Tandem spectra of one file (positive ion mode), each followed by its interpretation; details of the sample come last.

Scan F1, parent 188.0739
Top [> 50 %]: [142.069 [C7H12NS+ (loss of CH2O2)]	170.117	188.074 [C8H14NO2S+ precursor]]
High [20–50 %]: [88.076 [C4H10NO+ (loss of C4H4OS)]	101.060 [C5H9O2+ (loss of C3H5NS)]]
Mid [5–20 %]: [55.055 [C4H7+]	100.076 [C5H10NO+ (loss of C3H4OS)]	142.085 [C7H12NO2+ (loss of CH2S)]	152.107]
Low [≤ 5 %]: [70.065	83.049 [C5H7O+]	124.112]
Which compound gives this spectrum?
Tentative composition C8H14NO2S+. (p = 0.73). It comes off at 4.3 min.

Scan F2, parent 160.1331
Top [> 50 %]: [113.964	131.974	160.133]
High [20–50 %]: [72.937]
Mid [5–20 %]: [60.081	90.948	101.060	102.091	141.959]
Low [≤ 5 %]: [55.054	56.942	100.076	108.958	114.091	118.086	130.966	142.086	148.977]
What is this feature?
Tentative composition C8H18NO2+. Some main peaks are unassigned, so the spectrum may be mixed. It comes off at 4.1 min.

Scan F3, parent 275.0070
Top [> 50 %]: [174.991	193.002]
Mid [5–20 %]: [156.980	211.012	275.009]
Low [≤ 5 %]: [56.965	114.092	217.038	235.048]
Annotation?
Reads as metal adduct ion. (p = 0.89). It comes off at 4.1 min.

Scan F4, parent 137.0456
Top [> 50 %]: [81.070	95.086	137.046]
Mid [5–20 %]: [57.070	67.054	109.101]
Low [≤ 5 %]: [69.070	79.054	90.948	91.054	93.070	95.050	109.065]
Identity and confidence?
Likely formula C5H4N4O ([M+H]+, ion C5H5N4O+). Some main peaks are unassigned, so the spectrum may be mixed. It comes off at 4.1 min.

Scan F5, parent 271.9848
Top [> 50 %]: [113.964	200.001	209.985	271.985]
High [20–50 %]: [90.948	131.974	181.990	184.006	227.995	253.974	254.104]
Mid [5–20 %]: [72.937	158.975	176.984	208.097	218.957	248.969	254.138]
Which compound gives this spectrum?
Reads as inorganic or metal-containing ion. (p = 0.80). It comes off at 4.2 min.

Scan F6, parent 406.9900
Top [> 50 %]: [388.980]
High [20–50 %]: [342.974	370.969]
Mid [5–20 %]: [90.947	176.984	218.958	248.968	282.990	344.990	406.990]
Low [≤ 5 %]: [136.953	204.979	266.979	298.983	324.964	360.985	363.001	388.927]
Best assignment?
Reads as inorganic or metal-containing ion. (p = 0.80). It comes off at 4.3 min.

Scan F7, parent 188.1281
Top [> 50 %]: [142.069	188.128 [C9H18NO3+ precursor]]
High [20–50 %]: [88.076 [C4H10NO+]	101.060 [C5H9O2+ (loss of C4H9NO)]	170.118 [C9H16NO2+ (loss of H2O)]]
Mid [5–20 %]: [55.054 [C4H7+]	142.085 [C7H12NO2+ (loss of C2H6O)]	152.107 [C9H14NO+ (loss of 2 H2O)]]
Low [≤ 5 %]: [70.065 [C4H8N+]	83.049	100.076 [C5H10NO+ (loss of C4H8O2)]	124.112	126.091	130.086]
Which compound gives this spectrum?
Composition C9H18NO3+; not identified further. (p = 0.99). It comes off at 4.3 min.

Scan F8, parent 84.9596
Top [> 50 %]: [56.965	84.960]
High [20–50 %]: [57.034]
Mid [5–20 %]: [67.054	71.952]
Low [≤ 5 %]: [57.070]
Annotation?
Reads as inorganic or metal-containing ion. (p = 0.80). It comes off at 4.1 min.

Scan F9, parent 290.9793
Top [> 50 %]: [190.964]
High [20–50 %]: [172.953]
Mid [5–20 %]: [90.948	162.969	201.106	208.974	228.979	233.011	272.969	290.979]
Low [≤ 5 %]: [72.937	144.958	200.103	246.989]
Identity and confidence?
Reads as inorganic or metal-containing ion. (p = 0.80). It comes off at 4.0 min.

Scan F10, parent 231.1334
Top [> 50 %]: [185.111	213.123 [C10H17N2O3+ (loss of H2O)]]
High [20–50 %]: [123.092 [C7H11N2+]	231.135 [C10H19N2O4+ precursor]]
Mid [5–20 %]: [167.118 [C9H15N2O+ (loss of CH2O2 + H2O)]	184.119	185.128 [C9H17N2O2+ (loss of CH2O2)]	195.113 [C10H15N2O2+ (loss of 2 H2O)]]
Low [≤ 5 %]: [70.065 [C4H8N+]	84.081	92.080	114.091	132.065	149.107	153.102	156.102	167.089	167.103]
What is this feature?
Likely formula C10H18N2O4 ([M+H]+, ion C10H19N2O4+). (p = 0.74). It comes off at 4.1 min.

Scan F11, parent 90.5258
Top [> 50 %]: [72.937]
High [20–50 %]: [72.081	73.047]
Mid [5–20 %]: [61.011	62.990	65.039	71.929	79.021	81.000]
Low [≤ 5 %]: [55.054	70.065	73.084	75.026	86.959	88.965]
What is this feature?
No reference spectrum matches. No confident formula. It comes off at 4.1 min.

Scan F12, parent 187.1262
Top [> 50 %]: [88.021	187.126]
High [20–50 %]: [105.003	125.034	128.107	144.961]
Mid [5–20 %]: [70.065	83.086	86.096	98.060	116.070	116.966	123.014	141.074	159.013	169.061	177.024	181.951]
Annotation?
Tentative composition C9H19N2S+. It comes off at 4.1 min.

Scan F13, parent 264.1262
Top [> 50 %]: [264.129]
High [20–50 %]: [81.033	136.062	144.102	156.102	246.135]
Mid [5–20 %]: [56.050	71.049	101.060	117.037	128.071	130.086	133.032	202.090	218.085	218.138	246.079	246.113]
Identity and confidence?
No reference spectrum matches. No confident formula. Precursor loses C2H6O to 218.085. Fragments with one fitting formula: 156.102 C8H14NO2+, 144.102 C7H14NO2+, 136.062 C5H6N5+, 130.086 C6H12NO2+, 128.071 C6H10NO2+, 101.060 C5H9O2+, 71.049 C4H7O+, 56.050 C3H6N+. Commonly read as 136.062 (protonated adenine), though other structures fit. It comes off at 4.3 min.

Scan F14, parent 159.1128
Top [> 50 %]: [159.113 [C7H15N2O2+ precursor]]
High [20–50 %]: [100.076 [C5H10NO+ (loss of C2H5NO)]	101.060 [C5H9O2+ (loss of C2H6N2)]]
Mid [5–20 %]: [55.935	59.061 [C2H7N2+]	131.118 [C6H15N2O+ (loss of CO)]	146.962]
Low [≤ 5 %]: [55.054 [C4H7+]	72.937	83.049 [C5H7O+ (loss of C2H8N2O)]	90.948	113.964	116.966	118.086 [C5H12NO2+ (loss of C2H3N)]	125.961	128.951	135.945	153.956]
What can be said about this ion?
Tentative composition C7H15N2O2+. (p = 0.76). It comes off at 4.0 min.

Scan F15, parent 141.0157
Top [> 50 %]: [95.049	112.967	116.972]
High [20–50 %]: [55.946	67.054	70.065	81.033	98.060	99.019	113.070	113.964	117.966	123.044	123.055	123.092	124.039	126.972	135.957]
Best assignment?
Reads as inorganic or metal-containing ion. This scan alone may not settle the call. (p = 0.78). It comes off at 4.1 min.

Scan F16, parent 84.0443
Top [> 50 %]: [84.044 [C4H6NO+ precursor]]
High [20–50 %]: [56.050 [C3H6N+ (loss of CO)]]
Low [≤ 5 %]: [51.446]
Best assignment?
Likely formula C4H5NO ([M+H]+, ion C4H6NO+). This scan alone may not settle the call. (p = 0.75). It comes off at 4.1 min.

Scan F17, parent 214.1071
Top [> 50 %]: [214.107 [C10H16NO4+ precursor]]
Mid [5–20 %]: [140.070 [C7H10NO2+ (loss of C3H6O2)]	141.001	142.050 [C6H8NO3+ (loss of C4H8O)]	158.027	168.065 [C8H10NO3+ (loss of C2H6O)]]
Low [≤ 5 %]: [95.049 [C6H7O+]	113.964	126.055 [C6H8NO2+ (loss of C4H8O2)]	130.049 [C5H8NO3+ (loss of C5H8O)]	131.973	136.076 [C8H10NO+ (loss of C2H6O3)]	166.085 [C9H12NO2+ (loss of CH4O2)]	168.101	168.114	172.061 [C7H10NO4+ (loss of C3H6)]	196.060	196.096 [C10H14NO3+ (loss of H2O)]]
What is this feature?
Tentative composition C10H16NO4+. (p = 0.81). It comes off at 4.2 min.

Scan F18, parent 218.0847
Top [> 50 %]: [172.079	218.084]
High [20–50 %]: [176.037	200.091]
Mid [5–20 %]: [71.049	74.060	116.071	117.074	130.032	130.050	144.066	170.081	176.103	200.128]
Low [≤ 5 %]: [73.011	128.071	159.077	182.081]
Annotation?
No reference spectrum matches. No confident formula. Precursor loses C3H6 to 176.037, CH2O2 to 172.079, CH4S to 170.081. Fragments with one fitting formula: 170.081 C8H12NO3+, 144.066 C6H10NO3+, 130.050 C5H8NO3+, 128.071 C6H10NO2+, 116.071 C5H10NO2+, 74.060 C3H8NO+, 71.049 C4H7O+. It comes off at 4.2 min.

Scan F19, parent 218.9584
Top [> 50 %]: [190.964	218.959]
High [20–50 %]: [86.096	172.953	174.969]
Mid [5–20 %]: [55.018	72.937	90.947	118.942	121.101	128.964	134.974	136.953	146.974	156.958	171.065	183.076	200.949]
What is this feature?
Reads as inorganic or metal-containing ion. (p = 0.80). It comes off at 4.1 min.

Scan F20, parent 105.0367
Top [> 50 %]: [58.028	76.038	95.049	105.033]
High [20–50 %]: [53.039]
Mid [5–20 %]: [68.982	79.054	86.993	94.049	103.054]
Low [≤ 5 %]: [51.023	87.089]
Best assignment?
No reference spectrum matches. No confident formula. It comes off at 4.1 min.

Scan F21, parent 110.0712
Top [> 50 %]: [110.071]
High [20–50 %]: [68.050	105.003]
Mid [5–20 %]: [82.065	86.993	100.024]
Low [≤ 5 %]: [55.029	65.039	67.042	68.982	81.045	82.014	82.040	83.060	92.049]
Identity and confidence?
Likely formula C5H7N3 ([M+H]+, ion C5H8N3+). It comes off at 4.3 min.

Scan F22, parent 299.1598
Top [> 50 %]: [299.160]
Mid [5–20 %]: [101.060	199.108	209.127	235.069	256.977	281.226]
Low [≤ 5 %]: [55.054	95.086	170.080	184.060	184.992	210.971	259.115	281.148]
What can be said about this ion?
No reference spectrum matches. No confident formula. Fragments with one fitting formula: 101.060 C5H9O2+, 95.086 C7H11+, 55.054 C4H7+. It comes off at 4.2 min.

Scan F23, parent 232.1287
Top [> 50 %]: [152.071 [C8H10NO2+ (loss of CH8N2O2)]	173.092 [C7H13N2O3+ (loss of C2H5NO)]	198.076]
High [20–50 %]: [87.055 [C3H7N2O+]	185.120	215.102 [C9H15N2O4+ (loss of NH3)]	232.128 [C9H18N3O4+ precursor]]
Mid [5–20 %]: [72.081 [C4H10N+]	118.086 [C5H12NO2+]	127.087 [C6H11N2O+]	128.071 [C6H10NO2+]	146.093 [C5H12N3O2+ (loss of C4H6O2)]	156.065 [C7H10NO3+ (loss of C2H8N2O)]	168.065 [C8H10NO3+ (loss of CH8N2O)]	169.098 [C8H13N2O2+ (loss of CH5NO2)]	174.076 [C7H12NO4+ (loss of C2H6N2)]	186.125]
Low [≤ 5 %]: [155.081 [C7H11N2O2+ (loss of C2H7NO2)]]
Identity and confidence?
Likely formula C9H17N3O4 ([M+H]+, ion C9H18N3O4+). (p = 0.98). It comes off at 4.2 min.
Chance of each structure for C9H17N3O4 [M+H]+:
Asn-Val, CC(C)C(NC(=O)C(N)CC(N)=O)C(=O)O: 34%
other: 66%

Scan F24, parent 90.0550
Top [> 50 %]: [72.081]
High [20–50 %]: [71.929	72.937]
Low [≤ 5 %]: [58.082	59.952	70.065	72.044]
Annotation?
Tentative composition C3H8NO2+. Some main peaks are unassigned, so the spectrum may be mixed. It comes off at 4.2 min.

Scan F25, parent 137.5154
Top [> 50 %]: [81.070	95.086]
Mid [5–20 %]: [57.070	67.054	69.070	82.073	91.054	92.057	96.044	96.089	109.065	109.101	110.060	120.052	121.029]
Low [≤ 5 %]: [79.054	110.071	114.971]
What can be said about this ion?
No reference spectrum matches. No confident formula. It comes off at 4.3 min.

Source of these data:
Species: Homo sapiens
Method: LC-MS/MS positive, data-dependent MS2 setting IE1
Extract: lyophilized
Treatment: vegan diet
Material: stool
Project: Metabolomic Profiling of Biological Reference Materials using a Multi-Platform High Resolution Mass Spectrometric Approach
